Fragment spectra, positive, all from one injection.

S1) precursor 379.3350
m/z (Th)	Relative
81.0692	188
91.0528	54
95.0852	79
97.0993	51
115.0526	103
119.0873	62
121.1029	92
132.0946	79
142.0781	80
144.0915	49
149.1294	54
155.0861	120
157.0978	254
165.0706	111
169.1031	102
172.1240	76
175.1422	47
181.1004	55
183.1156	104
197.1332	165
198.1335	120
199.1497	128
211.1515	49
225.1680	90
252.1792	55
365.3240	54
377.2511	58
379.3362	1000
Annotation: Tentative composition C28H43+. This scan alone may not settle the call. Retention 532 s.

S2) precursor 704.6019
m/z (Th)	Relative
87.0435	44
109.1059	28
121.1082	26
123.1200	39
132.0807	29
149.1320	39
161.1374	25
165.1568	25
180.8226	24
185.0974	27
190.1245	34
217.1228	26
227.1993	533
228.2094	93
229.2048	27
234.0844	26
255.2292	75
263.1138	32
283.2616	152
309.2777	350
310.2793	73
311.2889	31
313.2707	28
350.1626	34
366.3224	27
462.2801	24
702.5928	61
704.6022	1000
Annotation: Tentative composition C40H82NO8+. Confidence 0.57. Retention 527 s.
Fragment ions: 704.6022 precursor; 309.2777 C20H37O2+; 283.2616 C18H35O2+; 227.1993 C14H27O2+; 149.1320 C11H17+; 87.0435 C4H7O2+

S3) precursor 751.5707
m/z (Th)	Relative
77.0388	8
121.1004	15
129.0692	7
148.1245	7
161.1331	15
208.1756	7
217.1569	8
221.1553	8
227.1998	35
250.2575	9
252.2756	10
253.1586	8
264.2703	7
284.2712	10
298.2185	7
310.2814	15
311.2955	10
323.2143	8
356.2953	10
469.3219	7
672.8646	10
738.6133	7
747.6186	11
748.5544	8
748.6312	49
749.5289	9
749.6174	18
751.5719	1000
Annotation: Low-mass fragments fit 129.0692 C10H9+, 121.1004 C9H13+, 77.0388 C6H5+. No confident formula. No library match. Retention 521 s.

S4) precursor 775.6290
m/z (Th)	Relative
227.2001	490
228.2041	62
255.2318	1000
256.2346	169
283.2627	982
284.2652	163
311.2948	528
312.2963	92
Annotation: Tentative composition C44H87O10+. Another ion of the same compound would help confirm this. Confidence 0.68. Retention 536 s.
Fragment ions: 311.2948 C20H39O2+; 283.2627 C18H35O2+; 255.2318 C16H31O2+; 227.2001 C14H27O2+

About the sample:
Source: Homo sapiens
MS platform: maXis
Preparation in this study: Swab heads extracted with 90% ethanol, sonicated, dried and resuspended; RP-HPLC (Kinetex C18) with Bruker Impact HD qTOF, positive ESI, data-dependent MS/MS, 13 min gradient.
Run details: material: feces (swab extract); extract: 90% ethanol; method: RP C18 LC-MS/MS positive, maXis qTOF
Dataset: AMG 500 antibiotics 09222016
Keywords: Fecal, American Gut, antibiotic
Accession: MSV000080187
